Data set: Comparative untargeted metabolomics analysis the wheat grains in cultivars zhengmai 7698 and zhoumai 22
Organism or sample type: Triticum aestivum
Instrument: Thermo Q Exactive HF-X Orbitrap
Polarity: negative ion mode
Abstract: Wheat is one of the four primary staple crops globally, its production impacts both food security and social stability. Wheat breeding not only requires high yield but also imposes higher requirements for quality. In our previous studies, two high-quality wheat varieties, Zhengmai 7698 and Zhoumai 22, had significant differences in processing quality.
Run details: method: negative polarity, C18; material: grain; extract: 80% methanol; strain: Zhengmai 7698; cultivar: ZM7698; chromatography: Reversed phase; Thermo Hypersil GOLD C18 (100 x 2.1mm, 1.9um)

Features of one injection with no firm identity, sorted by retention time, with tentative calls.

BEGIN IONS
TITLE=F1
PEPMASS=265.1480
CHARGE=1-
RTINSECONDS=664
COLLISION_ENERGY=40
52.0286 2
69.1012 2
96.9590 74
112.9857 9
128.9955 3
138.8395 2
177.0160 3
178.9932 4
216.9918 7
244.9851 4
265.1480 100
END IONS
Tentative formulas, best first: C12H25O4S-, score 0.21. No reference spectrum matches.

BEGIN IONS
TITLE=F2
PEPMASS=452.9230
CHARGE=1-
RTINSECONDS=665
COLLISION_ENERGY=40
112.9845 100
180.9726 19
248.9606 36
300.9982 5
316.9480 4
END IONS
Reads as inorganic or metal-containing ion.

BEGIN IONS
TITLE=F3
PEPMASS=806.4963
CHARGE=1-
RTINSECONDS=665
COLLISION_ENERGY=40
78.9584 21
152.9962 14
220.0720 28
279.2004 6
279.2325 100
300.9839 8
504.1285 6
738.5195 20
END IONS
Best ion formula, uncertain: C42H74NNaO10P-. Another ion of the same compound would help confirm this.
Peaks: 78.9584: O3P-

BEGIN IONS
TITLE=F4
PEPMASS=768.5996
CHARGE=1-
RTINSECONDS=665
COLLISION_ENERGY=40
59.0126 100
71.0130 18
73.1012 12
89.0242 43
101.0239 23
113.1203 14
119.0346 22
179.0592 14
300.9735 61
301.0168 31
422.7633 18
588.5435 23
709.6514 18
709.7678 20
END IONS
Likely formula C44H83NO9 ([M-H]-, ion C44H82NO9-).
Peaks: 588.5435: C39H72O3-•; 119.0346: C4H7O4-; 101.0239: C4H5O3-; 89.0242: C3H5O3-; 73.1012: C5H13-; 71.0130: C3H3O2-; 59.0126: C2H3O2-

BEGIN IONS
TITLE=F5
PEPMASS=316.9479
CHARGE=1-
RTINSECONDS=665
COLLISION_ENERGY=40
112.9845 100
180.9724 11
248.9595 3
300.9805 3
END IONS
Probably not a sample metabolite as such: salt cluster ion, C5HO6F6Na2-.

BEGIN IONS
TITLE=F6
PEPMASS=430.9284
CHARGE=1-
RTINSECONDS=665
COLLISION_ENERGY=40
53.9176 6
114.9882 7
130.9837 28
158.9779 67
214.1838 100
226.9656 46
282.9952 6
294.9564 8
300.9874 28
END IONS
Reads as inorganic or metal-containing ion. A better scan would help confirm this. The spectrum may be mixed.

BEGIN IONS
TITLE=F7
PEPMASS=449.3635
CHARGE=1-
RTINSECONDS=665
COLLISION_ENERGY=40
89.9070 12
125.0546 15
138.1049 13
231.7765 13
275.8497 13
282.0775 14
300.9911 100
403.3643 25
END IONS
The ion is C28H49O4-. Another ion of the same compound would help confirm this. Some main peaks are unassigned, so the spectrum may be mixed.

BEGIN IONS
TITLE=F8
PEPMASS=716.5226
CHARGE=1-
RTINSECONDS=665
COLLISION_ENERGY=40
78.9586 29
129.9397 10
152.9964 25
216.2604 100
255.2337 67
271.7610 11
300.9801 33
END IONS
Best ion formula, uncertain: C39H75NO8P-.

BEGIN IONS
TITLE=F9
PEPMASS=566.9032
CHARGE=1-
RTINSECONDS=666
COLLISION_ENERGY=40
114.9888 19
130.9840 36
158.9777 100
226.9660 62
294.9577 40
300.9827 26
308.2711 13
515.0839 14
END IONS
Reads as inorganic or metal-containing ion.

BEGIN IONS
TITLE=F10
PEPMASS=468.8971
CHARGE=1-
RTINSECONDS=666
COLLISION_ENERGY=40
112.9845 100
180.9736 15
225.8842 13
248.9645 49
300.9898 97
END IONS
Reads as inorganic or metal-containing ion.

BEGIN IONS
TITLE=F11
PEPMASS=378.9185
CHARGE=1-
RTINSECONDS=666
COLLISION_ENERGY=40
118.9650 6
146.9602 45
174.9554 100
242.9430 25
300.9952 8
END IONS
Reads as inorganic or metal-containing ion.

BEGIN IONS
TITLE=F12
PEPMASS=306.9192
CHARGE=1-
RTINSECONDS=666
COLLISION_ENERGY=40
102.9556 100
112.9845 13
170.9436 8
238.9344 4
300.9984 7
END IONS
Reads as inorganic or metal-containing ion.

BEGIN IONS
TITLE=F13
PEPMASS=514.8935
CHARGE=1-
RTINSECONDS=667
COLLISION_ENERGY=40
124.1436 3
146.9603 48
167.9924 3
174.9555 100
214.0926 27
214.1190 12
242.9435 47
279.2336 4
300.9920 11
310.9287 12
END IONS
Reads as inorganic or metal-containing ion. A better scan would help confirm this.

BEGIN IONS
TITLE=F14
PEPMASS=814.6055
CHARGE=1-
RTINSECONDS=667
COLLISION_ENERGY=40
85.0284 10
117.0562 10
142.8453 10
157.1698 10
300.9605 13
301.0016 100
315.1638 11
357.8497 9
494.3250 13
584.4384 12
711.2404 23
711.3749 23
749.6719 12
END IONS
Best ion formula, uncertain: C45H84NO11-. Another ion of the same compound would help confirm this.

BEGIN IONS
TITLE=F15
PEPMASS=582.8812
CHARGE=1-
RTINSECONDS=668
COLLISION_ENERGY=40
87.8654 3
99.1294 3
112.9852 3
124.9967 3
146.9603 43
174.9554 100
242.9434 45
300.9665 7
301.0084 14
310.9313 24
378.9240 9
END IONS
Reads as inorganic or metal-containing ion.

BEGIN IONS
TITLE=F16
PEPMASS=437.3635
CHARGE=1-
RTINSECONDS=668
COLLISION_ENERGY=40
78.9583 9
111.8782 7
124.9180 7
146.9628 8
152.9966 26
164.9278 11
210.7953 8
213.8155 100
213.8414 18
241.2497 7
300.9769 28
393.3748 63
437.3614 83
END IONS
Best ion formula, uncertain: C27H49O4-. A better scan would help confirm this. Some main peaks are unassigned, so the spectrum may be mixed.

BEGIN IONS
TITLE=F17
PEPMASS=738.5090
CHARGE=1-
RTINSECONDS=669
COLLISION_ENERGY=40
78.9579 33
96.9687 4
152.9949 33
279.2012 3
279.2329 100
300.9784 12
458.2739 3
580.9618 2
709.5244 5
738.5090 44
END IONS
Best ion formula, uncertain: C39H74NNaO8P-. Another ion of the same compound would help confirm this.

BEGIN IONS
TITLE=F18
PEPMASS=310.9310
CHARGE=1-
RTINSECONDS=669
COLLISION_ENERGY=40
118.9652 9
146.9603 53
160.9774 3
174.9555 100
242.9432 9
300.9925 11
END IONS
Reads as inorganic or metal-containing ion.

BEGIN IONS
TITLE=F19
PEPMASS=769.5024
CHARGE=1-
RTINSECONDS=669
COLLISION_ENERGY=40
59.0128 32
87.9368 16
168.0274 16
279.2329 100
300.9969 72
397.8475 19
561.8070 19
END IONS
Best ion formula, uncertain: C42H74O10P-. The spectrum may be mixed.

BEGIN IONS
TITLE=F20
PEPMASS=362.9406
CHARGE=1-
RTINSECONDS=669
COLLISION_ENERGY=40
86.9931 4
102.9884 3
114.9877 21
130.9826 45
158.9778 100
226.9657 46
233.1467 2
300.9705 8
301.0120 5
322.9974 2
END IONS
Reads as inorganic or metal-containing ion.

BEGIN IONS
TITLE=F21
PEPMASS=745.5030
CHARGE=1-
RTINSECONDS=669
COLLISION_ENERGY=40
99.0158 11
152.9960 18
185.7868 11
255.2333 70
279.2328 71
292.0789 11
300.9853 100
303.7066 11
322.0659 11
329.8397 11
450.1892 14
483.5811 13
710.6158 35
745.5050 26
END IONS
The ion is C40H74O10P-.

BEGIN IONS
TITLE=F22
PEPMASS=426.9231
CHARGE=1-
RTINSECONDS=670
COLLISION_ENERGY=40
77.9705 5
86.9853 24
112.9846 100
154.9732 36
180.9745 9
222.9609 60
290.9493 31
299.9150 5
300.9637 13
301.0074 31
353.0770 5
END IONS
Reads as inorganic or metal-containing ion.

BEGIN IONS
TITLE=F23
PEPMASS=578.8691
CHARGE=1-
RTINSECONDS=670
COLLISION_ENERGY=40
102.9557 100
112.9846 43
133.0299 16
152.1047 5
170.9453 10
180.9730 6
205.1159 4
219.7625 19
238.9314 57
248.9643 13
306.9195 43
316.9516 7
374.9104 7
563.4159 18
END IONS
Reads as inorganic or metal-containing ion.

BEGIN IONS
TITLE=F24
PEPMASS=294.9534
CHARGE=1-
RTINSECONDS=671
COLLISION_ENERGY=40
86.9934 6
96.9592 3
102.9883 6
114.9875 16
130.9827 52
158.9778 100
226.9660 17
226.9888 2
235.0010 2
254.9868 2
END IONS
Reads as inorganic or metal-containing ion.

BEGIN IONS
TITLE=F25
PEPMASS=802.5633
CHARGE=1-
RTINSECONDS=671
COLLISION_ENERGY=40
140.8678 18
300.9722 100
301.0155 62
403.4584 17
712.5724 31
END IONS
Best ion formula, uncertain: C43H81NO10P-. A better scan would help confirm this. Some main peaks are unassigned, so the spectrum may be mixed.

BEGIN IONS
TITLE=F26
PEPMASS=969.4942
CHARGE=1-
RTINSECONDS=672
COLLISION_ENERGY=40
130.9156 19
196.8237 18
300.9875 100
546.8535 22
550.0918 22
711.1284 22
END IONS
Best ion formula, uncertain: C47H77F3O15P-. Another ion of the same compound would help confirm this.

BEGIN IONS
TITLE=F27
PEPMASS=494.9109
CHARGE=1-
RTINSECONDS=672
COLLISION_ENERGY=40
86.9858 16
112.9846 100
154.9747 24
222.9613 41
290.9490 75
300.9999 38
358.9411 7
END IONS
Reads as inorganic or metal-containing ion.

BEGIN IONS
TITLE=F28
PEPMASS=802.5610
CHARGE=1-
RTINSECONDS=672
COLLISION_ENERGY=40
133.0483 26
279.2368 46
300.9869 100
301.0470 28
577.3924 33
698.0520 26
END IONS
Best ion formula, uncertain: C43H81NO10P-.

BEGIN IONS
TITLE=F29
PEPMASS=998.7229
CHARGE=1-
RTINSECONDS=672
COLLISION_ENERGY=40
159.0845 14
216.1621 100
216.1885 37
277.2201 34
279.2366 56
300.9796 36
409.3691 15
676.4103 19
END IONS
Best ion formula, uncertain: C57H102NNaO9P-. Another ion of the same compound would help confirm this.
